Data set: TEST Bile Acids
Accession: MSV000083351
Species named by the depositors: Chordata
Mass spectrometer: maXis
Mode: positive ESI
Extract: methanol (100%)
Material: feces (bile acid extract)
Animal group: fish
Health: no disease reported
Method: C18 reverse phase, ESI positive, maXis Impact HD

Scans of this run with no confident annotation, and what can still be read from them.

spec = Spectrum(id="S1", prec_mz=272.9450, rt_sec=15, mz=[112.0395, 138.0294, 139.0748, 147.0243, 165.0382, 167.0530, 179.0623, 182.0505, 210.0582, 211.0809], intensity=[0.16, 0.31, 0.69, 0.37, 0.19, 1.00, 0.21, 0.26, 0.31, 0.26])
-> Formula: undetermined. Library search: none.

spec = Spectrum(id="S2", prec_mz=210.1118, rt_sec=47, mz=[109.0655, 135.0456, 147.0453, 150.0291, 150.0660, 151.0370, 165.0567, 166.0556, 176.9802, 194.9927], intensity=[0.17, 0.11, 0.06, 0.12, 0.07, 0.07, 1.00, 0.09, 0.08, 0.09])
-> Best ion formula, uncertain: C11H16NO3+. Some main peaks are unassigned, so the spectrum may be mixed.

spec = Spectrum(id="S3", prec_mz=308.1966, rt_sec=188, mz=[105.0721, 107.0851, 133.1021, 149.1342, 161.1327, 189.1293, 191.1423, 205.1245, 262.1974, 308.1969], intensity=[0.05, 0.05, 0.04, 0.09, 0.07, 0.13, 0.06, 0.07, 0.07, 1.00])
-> Best ion formula, uncertain: C16H26N3O3+. A better scan would help confirm this.

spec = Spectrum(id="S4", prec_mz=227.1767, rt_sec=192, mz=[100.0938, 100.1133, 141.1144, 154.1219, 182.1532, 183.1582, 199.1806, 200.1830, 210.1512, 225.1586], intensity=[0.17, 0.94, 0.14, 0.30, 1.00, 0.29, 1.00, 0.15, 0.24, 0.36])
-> Mass differences fit NH3 to 210.1512. Formula: undetermined. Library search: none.

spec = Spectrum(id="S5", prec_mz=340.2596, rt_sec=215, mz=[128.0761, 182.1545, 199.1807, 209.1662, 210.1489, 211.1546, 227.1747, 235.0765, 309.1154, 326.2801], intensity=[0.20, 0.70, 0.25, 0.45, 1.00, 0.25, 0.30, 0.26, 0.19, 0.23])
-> Best ion formula, uncertain: C18H34N3O3+.
Peak assignments: 182.1545 C11H20NO+ (C7H14N2O2 lost); 199.1807 C11H23N2O+ (C7H11NO2 lost); 210.1489 C12H20NO2+ (C6H14N2O lost); 227.1747 C12H23N2O2+ (C6H11NO lost)
Chance of each structure for C18H33N3O3 [M+H]+: O=C1CCCCCNC(=O)CCCCCNC(=O)CCCCCN1, p=0.21; none of these, p=0.79

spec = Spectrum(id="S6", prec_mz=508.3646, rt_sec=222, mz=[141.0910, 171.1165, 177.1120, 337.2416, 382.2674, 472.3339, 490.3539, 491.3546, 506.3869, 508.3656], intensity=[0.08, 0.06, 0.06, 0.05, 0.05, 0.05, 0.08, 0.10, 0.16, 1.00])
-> Mass differences fit H2O to 490.3539. Small ions: 171.1165 C13H15+, 141.0910 C8H13O2+. Formula: undetermined. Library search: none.

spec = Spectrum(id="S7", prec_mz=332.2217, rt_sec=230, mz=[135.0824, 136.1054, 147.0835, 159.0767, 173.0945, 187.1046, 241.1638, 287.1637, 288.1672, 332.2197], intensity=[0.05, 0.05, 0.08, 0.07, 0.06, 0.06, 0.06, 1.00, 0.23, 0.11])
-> Best ion formula, uncertain: C20H30NO3+.
Peak assignments: 287.1637 C18H23O3+ (C2H7N lost); 332.2197 C20H30NO3+ (precursor)

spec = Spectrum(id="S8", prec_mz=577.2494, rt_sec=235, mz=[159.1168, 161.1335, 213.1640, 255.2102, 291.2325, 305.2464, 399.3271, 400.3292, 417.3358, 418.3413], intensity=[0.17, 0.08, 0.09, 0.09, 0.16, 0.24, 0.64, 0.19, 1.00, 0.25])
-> Composition C27H45O9S2+; not identified further. A better scan would help confirm this. Some main peaks are unassigned, so the spectrum may be mixed.

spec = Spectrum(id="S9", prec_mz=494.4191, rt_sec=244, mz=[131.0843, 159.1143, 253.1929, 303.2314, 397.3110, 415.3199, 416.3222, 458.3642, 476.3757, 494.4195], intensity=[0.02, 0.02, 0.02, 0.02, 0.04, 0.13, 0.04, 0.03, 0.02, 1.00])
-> Formula: undetermined. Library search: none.

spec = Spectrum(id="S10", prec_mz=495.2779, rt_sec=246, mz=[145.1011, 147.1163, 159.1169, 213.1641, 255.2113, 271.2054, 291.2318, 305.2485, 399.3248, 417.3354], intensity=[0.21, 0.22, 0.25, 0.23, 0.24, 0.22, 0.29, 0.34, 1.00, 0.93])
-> Best ion formula, uncertain: C27H43O6S+. This ion alone may not settle the call.
Peak assignments: 145.1011 C11H13+; 147.1163 C11H15+; 159.1169 C12H15+; 213.1641 C16H21+; 255.2113 C19H27+; 271.2054 C19H27O+; 291.2318 C19H31O2+; 305.2485 C20H33O2+ (C7H10O4S lost); 399.3248 C27H43O2+ (O4S lost)

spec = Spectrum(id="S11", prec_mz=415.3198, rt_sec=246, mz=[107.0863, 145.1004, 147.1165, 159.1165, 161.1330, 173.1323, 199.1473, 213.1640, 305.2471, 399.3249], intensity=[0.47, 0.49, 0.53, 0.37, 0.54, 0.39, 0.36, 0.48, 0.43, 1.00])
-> Composition C27H43O3+; not identified further. Likely class: Steroids and steroid derivatives.
Peak assignments: 107.0863 C8H11+; 145.1004 C11H13+; 147.1165 C11H15+; 159.1165 C12H15+; 161.1330 C12H17+; 173.1323 C13H17+; 199.1473 C15H19+; 213.1640 C16H21+; 305.2471 C20H33O2+ (C7H10O lost)
Chance of each structure for C27H42O3 [M+H]+: diosgenin, CC1CCC2(OC1)OC1CC3C4CC=C5CC(O)CCC5(C)C4CCC3(C)C1C2C, p=0.14; Pseudodiosgenin, CC1=C(CCC(C)CO)OC2CC3C4CC=C5CC(O)CCC5(C)C4CCC3(C)C12, p=0.03; none of these, p=0.83

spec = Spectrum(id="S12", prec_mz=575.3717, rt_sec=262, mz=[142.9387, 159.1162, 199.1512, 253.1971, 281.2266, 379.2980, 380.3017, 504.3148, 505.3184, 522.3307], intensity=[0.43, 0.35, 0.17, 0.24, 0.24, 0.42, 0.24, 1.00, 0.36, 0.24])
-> Tentatively CC(CCCC(C)C1CCC2C3C(O)CC4CC(O)CCC4(C)C3CC(O)C12C)C(=O)NCCS(=O)(=O)O or a related isomer (C29H51NO7S, [M+NH4]+).
Peak assignments: 159.1162 C12H15+; 199.1512 C12H23S+; 281.2266 C21H29+; 380.3017 C19H42NO6+ (C10H13NOS lost); 504.3148 C29H46NO4S+ (H9NO3 lost)
Chance of each structure for C29H51NO7S [M+NH4]+: CC(CCCC(C)C1CCC2C3C(O)CC4CC(O)CCC4(C)C3CC(O)C12C)C(=O)NCCS(=O)(=O)O, p=0.37; CC(CCCC(C)C1CCC2C3C(O)CC4CC(O)CC(O)C4(C)C3CCC12C)C(=O)NCCS(=O)(=O)O, p=0.16; CCC1C(O)C2C(CC(O)C3(C)C(C(C)CC(C)C(=O)N(C)CS(=O)(=O)O)CCC23)C2(C)CCC(O)CC12, p=0.07; none of these, p=0.40

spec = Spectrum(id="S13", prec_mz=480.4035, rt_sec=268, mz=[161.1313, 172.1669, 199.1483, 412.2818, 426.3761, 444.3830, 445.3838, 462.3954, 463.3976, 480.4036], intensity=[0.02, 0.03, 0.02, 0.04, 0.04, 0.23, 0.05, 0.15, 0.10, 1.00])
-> Best ion formula, uncertain: C29H54NO4+.
Peak assignments: 199.1483 C15H19+; 444.3830 C29H50NO2+ (2 H2O lost); 462.3954 C29H52NO3+ (H2O lost); 480.4036 C29H54NO4+ (precursor)

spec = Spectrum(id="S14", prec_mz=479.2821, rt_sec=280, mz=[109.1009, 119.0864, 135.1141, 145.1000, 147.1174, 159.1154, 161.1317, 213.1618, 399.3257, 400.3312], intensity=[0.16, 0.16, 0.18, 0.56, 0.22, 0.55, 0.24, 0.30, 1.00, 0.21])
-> Best ion formula, uncertain: C27H43O5S+. A better scan would help confirm this.

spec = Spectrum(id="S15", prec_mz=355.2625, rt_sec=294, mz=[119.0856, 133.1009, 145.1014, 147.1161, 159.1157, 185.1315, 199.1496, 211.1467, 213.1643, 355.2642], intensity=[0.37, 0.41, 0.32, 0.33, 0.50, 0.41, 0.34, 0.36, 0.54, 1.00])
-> Composition C24H35O2+; not identified further.

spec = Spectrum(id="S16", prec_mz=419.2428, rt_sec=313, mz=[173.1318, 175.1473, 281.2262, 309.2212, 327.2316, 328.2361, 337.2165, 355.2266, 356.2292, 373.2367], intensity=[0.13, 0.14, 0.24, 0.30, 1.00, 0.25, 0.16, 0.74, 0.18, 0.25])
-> [M+H]+ of C24H34O6; best candidate, uncertain: CC(C)C1=CC23CCC4C(C)(C(=O)O)CCCC4(C)C2CC1C(C(=O)O)C3C(=O)O.
Peak assignments: 173.1318 C13H17+; 175.1473 C13H19+; 281.2262 C21H29+ (C3H6O6 lost); 309.2212 C22H29O+ (C2H6O5 lost); 327.2316 C22H31O2+ (C2H4O4 lost); 337.2165 C23H29O2+ (CH6O4 lost); 355.2266 C23H31O3+ (CH2O2 + H2O lost); 373.2367 C23H33O4+ (CH2O2 lost)
Chance of each structure for C24H34O6 [M+H]+: CC(C)C1=CC23CCC4C(C)(C(=O)O)CCCC4(C)C2CC1C(C(=O)O)C3C(=O)O, p=0.56; CC(C)C12C=C3C(CC4C(C)(C(=O)O)CCCC4(C)C3CC1)C(C(=O)O)C2C(=O)O, p=0.07; CC(C)C1=CC23CCC4C(C)(C(=O)O)CCCC4(C)C2CC1C(OC=O)C3OC=O, p=0.05; CC(C)C1=CC23CCC4C(C)(C(=O)O)CCCC4(C)C2CC1C(OC=O)C3C(=O)O, p=0.05; none of these, p=0.27

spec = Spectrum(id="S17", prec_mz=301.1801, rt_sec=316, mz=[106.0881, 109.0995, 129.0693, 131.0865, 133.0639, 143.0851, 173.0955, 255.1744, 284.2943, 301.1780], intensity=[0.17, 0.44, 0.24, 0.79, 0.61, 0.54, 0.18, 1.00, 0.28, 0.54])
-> Best ion formula, uncertain: C19H25O3+. The call may need more than this one scan.

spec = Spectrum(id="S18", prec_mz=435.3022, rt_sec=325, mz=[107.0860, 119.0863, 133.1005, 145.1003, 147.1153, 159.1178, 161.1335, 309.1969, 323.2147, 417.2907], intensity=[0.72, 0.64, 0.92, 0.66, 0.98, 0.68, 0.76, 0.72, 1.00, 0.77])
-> Mass differences fit H2O to 417.2907. Small ions: 133.1005 C10H13+, 107.0860 C8H11+. Formula: undetermined. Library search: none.

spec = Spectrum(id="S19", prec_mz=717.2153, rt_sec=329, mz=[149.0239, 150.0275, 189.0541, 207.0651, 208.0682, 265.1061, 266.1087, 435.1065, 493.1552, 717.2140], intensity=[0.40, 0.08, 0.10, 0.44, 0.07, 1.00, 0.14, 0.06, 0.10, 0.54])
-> Best ion formula, uncertain: C36H38NaO14+.
Peak assignments: 149.0239 C8H5O3+; 189.0541 C11H9O3+; 207.0651 C11H11O4+; 265.1061 C14H17O5+; 493.1552 C20H29O14+; 717.2140 C36H38NaO14+ (precursor)
Chance of each structure for C36H38O14 [M+Na]+: CC(O)COC(=O)c1ccc(C(=O)OCC(C)OC(=O)c2ccc(C(=O)OCC(C)OC(=O)c3ccc(C(=O)OCC(C)O)cc3)cc2)cc1, p=0.13; CC(O)COC(=O)c1ccccc1C(=O)OCC(C)OC(=O)c1ccccc1C(=O)OC(C)COC(=O)c1ccccc1C(=O)OCC(C)O (in silico), p=0.06; CC(O)COC(=O)c1ccccc1C(=O)OC(C)COC(=O)c1ccccc1C(=O)OCC(C)OC(=O)c1ccccc1C(=O)OCC(C)O (in silico), p=0.03; none of these, p=0.78

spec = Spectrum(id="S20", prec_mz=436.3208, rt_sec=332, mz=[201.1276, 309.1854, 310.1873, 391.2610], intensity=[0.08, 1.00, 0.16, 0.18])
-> Best ion formula, uncertain: C29H42NO2+.
Peak assignments: 201.1276 C14H17O+; 309.1854 C21H25O2+ (C8H17N lost)

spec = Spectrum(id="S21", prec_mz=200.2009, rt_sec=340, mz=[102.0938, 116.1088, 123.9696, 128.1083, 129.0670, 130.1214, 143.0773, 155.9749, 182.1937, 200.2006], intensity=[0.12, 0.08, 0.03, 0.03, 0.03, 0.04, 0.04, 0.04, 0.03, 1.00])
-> Composition C12H26NO+; not identified further.

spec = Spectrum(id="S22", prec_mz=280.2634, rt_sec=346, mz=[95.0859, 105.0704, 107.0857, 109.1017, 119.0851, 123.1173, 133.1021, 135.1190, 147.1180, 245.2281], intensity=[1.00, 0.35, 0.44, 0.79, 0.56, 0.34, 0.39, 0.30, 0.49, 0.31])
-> Tentative formulas, best first: C18H34NO+ 0.66. The first would be C18H33NO as [M+H]+. If C18H34NO+: fragments: 133.1021 C10H13+, 123.1173 C9H15+, 119.0851 C9H11+, 109.1017 C8H13+, 107.0857 C8H11+, 105.0704 C8H9+, 95.0859 C7H11+. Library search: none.

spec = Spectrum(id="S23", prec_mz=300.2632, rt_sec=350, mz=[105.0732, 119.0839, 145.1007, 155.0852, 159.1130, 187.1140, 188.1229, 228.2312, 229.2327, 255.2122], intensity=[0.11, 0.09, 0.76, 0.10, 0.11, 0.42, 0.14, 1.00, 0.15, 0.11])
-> Small ions: 159.1130 C7H15N2O2+. Formula: undetermined. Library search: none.

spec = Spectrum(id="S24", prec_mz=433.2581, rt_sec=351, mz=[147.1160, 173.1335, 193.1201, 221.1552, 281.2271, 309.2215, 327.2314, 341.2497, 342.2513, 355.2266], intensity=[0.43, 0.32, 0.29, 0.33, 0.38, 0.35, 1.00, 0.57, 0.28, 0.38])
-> Formula: undetermined. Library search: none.

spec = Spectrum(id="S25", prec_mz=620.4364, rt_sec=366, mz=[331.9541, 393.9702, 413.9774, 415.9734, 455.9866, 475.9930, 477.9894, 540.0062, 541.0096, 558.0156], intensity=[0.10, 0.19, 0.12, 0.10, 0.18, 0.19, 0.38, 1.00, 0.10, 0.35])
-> Best ion formula, uncertain: C32H62NO10+. The call may need more than this one scan. Some main peaks are unassigned, so the spectrum may be mixed.

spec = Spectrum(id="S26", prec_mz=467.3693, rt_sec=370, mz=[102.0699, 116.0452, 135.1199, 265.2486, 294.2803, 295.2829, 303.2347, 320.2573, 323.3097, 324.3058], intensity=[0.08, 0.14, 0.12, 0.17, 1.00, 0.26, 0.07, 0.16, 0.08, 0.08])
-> Formula: undetermined. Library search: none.

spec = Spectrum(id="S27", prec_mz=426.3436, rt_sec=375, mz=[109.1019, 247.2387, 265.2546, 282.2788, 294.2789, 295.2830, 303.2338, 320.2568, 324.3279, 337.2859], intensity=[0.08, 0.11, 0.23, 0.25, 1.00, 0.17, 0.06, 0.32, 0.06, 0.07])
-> Formula: undetermined. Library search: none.

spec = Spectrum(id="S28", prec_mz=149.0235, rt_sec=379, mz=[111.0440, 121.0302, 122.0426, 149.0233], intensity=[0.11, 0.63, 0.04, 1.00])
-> Best ion formula, uncertain: C8H5O3+.

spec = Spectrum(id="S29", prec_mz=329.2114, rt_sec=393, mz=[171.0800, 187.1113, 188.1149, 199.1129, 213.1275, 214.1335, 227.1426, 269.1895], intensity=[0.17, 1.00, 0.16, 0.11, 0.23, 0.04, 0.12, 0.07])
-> [M+H]+ of C21H28O3; best candidate, uncertain: methyl 7-oxodehydroabietate, COC(=O)C1(C)CCCC2(C)c3ccc(C(C)C)cc3C(=O)CC12.
Peak assignments: 171.0800 C12H11O+ (C9H18O2 lost); 187.1113 C13H15O+ (C8H14O2 lost); 213.1275 C15H17O+ (C6H12O2 lost); 227.1426 C16H19O+ (C5H10O2 lost); 269.1895 C19H25O+ (C2H4O2 lost)
Chance of each structure for C21H28O3 [M+H]+: methyl 7-oxodehydroabietate, COC(=O)C1(C)CCCC2(C)c3ccc(C(C)C)cc3C(=O)CC12, p=0.54; Cc1c(C(C)C)ccc2c1C(=O)CC1C(C)(C(=O)O)CCCC21C, p=0.04; none of these, p=0.42

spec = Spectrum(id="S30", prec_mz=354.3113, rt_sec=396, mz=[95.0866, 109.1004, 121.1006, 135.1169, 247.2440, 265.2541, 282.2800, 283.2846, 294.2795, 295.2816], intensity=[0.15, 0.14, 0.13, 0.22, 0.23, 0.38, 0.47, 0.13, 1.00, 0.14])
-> Small ions: 135.1169 C10H15+, 121.1006 C9H13+. Formula: undetermined. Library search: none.
